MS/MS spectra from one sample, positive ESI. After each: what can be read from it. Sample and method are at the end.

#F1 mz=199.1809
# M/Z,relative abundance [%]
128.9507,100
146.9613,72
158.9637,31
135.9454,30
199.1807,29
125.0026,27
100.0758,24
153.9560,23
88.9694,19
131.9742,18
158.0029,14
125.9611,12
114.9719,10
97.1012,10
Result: Ion formula probably C11H23N2O+. This spectrum alone may not be enough to confirm it. Much of the strong signal is not assigned to this ion. tR 2.9 min.

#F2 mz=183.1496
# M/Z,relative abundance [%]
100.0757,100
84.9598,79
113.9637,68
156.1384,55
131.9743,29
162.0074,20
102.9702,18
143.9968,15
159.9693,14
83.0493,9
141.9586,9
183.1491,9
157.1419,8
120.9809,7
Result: Ion formula C10H19N2O+; adduct and structure open. A better scan would help confirm this. Much of the strong signal is not assigned to this ion. tR 3.0 min.

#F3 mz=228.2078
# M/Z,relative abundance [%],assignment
156.1383,100,C9H18NO+ (loss of C3H8N2)
183.1491,80,C10H19N2O+ (loss of C2H7N)
163.9408,52,
181.9533,35,
170.0837,32,
95.0862,13,C7H11+ (loss of C5H15N3O)
155.0591,12,
84.9604,10,
128.9517,10,
146.9620,9,
135.9468,9,
211.1344,8,
186.9575,8,
166.0015,7,
Result: Ion formula probably C12H26N3O+. A better scan would help confirm this. tR 3.0 min.

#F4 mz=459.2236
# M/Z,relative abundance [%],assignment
135.1169,100,C10H15+
211.1694,91,C13H23O2+
109.1013,69,C8H13+
193.1589,61,C13H21O+
175.1482,46,C13H19+
119.0858,31,C9H11+
133.1012,19,C10H13+
212.1728,15,
95.0855,14,C7H11+
137.0963,14,C9H13O+
89.0607,12,C4H9O2+
136.1220,12,
133.0877,10,
151.1500,9,
Result: Tentatively CC1=CC(=O)CC(C)(C)C1CCC(C)OC1OC(COC(=O)CC(=O)O)C(O)C(O)C1O or a related isomer (C22H34O10, [M+H]+). Class: Fatty Acyls. tR 3.0 min.
Possible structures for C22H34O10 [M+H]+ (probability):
- CC1=CC(=O)CC(C)(C)C1CCC(C)OC1OC(COC(=O)CC(=O)O)C(O)C(O)C1O: 68%
- not listed: 32%

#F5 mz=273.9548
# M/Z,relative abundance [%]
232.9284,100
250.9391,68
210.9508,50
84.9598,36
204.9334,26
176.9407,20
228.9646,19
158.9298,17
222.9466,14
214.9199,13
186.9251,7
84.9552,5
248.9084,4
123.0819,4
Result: Likely inorganic or metal-containing ion. tR 3.0 min.

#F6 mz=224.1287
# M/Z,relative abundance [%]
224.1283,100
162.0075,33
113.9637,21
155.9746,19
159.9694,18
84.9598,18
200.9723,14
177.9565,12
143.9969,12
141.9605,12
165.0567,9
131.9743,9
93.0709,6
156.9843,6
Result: Ion formula probably C12H18NO3+. This spectrum alone may not be enough to confirm it. Much of the strong signal is not assigned to this ion. tR 3.0 min.

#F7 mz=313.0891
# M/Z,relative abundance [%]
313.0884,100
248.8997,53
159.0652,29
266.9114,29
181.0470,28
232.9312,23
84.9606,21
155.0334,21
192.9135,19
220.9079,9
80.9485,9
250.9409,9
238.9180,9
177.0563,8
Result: Ion formula probably C12H18NaO8+. tR 3.0 min.

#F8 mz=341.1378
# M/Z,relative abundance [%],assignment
137.0598,100,C8H9O2+
175.0759,31,C11H11O2+ (loss of C9H10O3)
251.1069,27,C17H15O2+ (loss of C3H6O3)
279.1059,20,
187.0780,18,
161.0616,15,
80.9485,15,
138.0646,7,
219.0839,7,
199.0767,6,
123.1181,6,
105.0709,6,C8H9+
291.1036,6,
247.0777,6,
Result: Tentatively pinoresinol, COc1cc(C2OCC3C(c4ccc(O)c(OC)c4)OCC23)ccc1O or a related isomer (C20H22O6, [M+H-H2O]+). A better scan would help confirm this. tR 3.0 min.
Possible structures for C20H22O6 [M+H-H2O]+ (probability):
- pinoresinol, COc1cc(C2OCC3C(c4ccc(O)c(OC)c4)OCC23)ccc1O: 33%
- Dehydrodiconiferyl alcohol, COc1cc(C2Oc3c(OC)cc(C=CCO)cc3C2CO)ccc1O: 8%
- not listed: 59%

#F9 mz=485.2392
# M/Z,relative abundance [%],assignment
219.1742,100,C15H23O+
237.1883,27,
220.1812,17,C15H24O+•
140.0697,16,
111.0816,16,
90.9772,14,
135.1174,8,C10H15+
220.9371,6,
350.8963,5,
135.0813,5,C9H11O+
89.0601,5,C4H9O2+
80.9484,5,
127.0404,4,
85.0290,4,C4H5O2+
Result: C24H37O10+; most likely C24H36O10 as [M+H]+. No structure assigned. Class: Prenol lipids. A better scan would help confirm this. tR 3.1 min.

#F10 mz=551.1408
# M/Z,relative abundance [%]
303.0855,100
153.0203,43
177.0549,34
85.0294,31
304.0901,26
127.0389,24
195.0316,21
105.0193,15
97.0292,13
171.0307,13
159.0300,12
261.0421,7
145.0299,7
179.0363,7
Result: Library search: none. No formula scored well. Small ions: 127.0389 C6H7O3+. tR 3.1 min.

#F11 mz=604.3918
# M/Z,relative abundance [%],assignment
117.0910,100,C6H13O2+
175.1329,48,C9H19O3+
425.3099,21,C21H45O8+ (loss of C6H13NO5)
233.1783,17,C15H23NO+•
115.0767,11,
251.1897,9,
118.0955,5,
426.3194,3,
176.1387,3,
309.2297,3,
248.7453,3,
367.3558,3,
447.3537,3,
530.8160,2,
Result: C27H58NO13+; most likely C27H54O13 as [M+NH4]+. No structure assigned. tR 3.1 min.
Possible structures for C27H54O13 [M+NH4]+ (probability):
- CC(O)COC(C)COC(C)COC(C)COC(C)COC(C)COC(C)COC1OC(CO)C(O)C(O)C1O (in silico): 14%
- CC(CO)OCC(C)OCC(C)OCC(C)OCC(C)OCC(C)OCC(C)OC1OC(CO)C(O)C(O)C1O (in silico): 4%
- not listed: 82%

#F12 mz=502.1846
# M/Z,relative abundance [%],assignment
502.1832,100,C27H29NNaO7+ precursor
89.0597,44,
133.0872,11,
278.2355,7,
381.7750,7,
490.3117,6,
405.4245,6,
140.0688,5,C5H11NNaO2+
177.1129,5,
378.8450,5,
91.9288,5,
133.9909,5,
231.9814,5,
Result: C27H29NNaO7+; most likely C27H29NO7 as [M+Na]+. No structure assigned. This ion alone may not settle the call. tR 3.1 min.

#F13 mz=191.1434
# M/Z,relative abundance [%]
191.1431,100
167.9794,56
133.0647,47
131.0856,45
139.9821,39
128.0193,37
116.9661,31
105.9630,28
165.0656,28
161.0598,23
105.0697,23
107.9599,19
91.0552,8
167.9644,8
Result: C13H19O+; most likely C13H18O as [M+H]+. No structure assigned. Much of the strong signal is not assigned to this ion. tR 3.1 min.

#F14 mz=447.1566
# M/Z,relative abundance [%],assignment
447.1562,100,C20H28N2NaO6S+ precursor
301.1625,22,
301.1234,20,C16H22NaO2S+ (loss of C4H6N2O4)
317.0988,16,C15H18NaO6+ (loss of C5H10N2S)
162.0235,6,
81.0708,4,C6H9+
206.9312,4,
198.1348,4,
89.0608,4,
210.8398,4,
118.1059,4,
75.9690,4,
111.0894,3,C4H12N2Na+
Result: Ion formula probably C20H28N2NaO6S+. A better scan would help confirm this. tR 3.1 min.

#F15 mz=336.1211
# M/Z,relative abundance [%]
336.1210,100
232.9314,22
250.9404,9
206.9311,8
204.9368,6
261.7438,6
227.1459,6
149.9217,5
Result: Ion formula C18H19NNaO4+; adduct and structure open. This ion alone may not settle the call. tR 3.1 min.

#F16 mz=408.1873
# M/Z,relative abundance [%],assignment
127.0389,100,C6H7O3+
85.0285,84,C4H5O2+
105.0183,54,C3H5O4+
97.0285,52,C5H5O2+
145.0495,47,C6H9O4+
159.0289,29,C6H7O5+
109.0285,26,C6H5O2+
87.0077,25,C3H3O3+
99.0450,20,C5H7O2+
231.0531,18,
108.0455,17,
81.0343,13,C5H5O+
90.9772,12,
126.0560,7,
Result: C17H30NO10+; most likely C17H26O10 as [M+NH4]+. No structure assigned. tR 3.2 min.

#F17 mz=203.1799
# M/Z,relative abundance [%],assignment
139.9821,100,
119.0857,78,C9H11+ (loss of C6H12)
203.1793,61,C15H23+ precursor
84.9598,51,
162.0081,41,
147.1166,37,C11H15+ (loss of C4H8)
109.1012,35,C8H13+ (loss of C7H10)
95.0865,30,C7H11+ (loss of C8H12)
113.9649,24,
105.0709,21,C8H9+ (loss of C7H14)
123.1175,19,C9H15+ (loss of C6H8)
81.0702,18,C6H9+ (loss of C9H14)
133.1021,17,C10H13+ (loss of C5H10)
150.0320,15,
Result: Ion formula C15H23+; adduct and structure open. tR 3.2 min.

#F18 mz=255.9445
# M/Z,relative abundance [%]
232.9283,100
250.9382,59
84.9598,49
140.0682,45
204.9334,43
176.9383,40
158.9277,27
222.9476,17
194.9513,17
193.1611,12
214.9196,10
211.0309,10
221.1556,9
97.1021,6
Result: Likely inorganic or metal-containing ion. tR 3.2 min.

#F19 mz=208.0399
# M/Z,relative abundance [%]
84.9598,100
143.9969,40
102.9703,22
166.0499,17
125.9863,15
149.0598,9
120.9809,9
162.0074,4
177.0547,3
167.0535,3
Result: Reads as calcium adduct ion (CaC7H10N3O2+). tR 3.2 min.

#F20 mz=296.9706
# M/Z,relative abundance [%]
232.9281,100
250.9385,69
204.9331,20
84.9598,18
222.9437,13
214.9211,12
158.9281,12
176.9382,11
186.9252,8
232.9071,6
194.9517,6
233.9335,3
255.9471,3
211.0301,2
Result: Likely inorganic or metal-containing ion. tR 3.2 min.

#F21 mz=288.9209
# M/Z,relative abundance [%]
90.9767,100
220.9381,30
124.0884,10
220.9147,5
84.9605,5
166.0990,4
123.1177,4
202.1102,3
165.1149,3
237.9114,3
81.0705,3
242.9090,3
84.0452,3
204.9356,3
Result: Likely inorganic or metal-containing ion. tR 3.2 min.

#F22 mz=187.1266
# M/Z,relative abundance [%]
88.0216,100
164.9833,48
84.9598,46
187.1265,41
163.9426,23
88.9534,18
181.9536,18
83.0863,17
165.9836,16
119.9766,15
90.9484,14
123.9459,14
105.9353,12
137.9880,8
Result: Ion formula probably C9H19N2S+. Much of the strong signal is not assigned to this ion. tR 3.3 min.

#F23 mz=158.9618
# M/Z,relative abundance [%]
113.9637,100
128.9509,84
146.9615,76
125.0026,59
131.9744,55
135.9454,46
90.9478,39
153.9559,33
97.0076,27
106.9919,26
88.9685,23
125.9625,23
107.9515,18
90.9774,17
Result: Likely inorganic or metal-containing ion. tR 3.3 min.

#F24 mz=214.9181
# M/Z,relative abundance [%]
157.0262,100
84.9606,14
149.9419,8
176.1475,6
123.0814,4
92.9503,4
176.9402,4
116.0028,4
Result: Likely inorganic or metal-containing ion. tR 3.3 min.

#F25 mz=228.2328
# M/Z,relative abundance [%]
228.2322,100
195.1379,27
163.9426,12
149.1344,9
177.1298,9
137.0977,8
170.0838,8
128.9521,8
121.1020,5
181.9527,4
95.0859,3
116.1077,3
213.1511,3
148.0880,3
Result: Ion formula probably C14H30NO+. A better scan would help confirm this. tR 3.3 min.

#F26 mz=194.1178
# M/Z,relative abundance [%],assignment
194.1175,100,C11H16NO2+ precursor
135.0440,57,C8H7O2+ (loss of C3H9N)
178.0496,19,
177.0546,13,
150.0549,13,C8H8NO2+ (loss of C3H8)
113.9637,11,
145.0285,8,
131.9742,6,
136.0474,6,
107.0491,4,C7H7O+ (loss of C4H9NO)
137.0962,4,C9H13O+ (loss of C2H3NO)
166.0497,3,
121.1011,3,C9H13+ (loss of C2H3NO2)
149.9617,2,
Result: C11H16NO2+; most likely C11H15NO2 as [M+H]+. No structure assigned. tR 3.4 min.

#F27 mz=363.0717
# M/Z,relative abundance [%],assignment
177.0547,100,C10H9O3+ (loss of C7H6O6)
169.0132,88,C7H5O5+ (loss of C10H10O4)
145.0284,37,C9H5O2+
123.0076,31,
141.0182,20,C6H5O4+
178.0580,13,
170.0164,9,
117.0336,5,C8H5O+
146.0320,3,
124.0110,3,
149.0232,2,
Result: C17H15O9+; most likely C17H14O9 as [M+H]+. No structure assigned. tR 3.4 min.

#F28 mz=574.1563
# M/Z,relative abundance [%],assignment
177.0547,100,C10H9O3+
169.0132,42,C7H5O5+
145.0284,23,C9H5O2+
178.0580,13,
363.0706,8,C17H15O9+
123.0076,8,
141.0184,5,C6H5O4+
170.0166,4,
195.0649,4,
117.0333,3,
364.0804,2,
Result: Ion formula probably C27H28NO13+. tR 3.4 min.

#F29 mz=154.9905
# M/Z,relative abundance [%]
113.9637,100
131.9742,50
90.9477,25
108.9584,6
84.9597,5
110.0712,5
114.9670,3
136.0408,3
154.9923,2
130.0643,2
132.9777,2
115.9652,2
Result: Likely inorganic or metal-containing ion. tR 3.4 min.

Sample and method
Organism or sample type: Zea mays with Bacillus subtilis
Instrument: Q-Exactive
Preparation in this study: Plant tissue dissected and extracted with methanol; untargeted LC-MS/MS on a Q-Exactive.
Extract: methanol
Treatment: Bacillus subtilis inoculation
Material: corn plant tissue
Dataset: Corn-Bacillus Interaction V
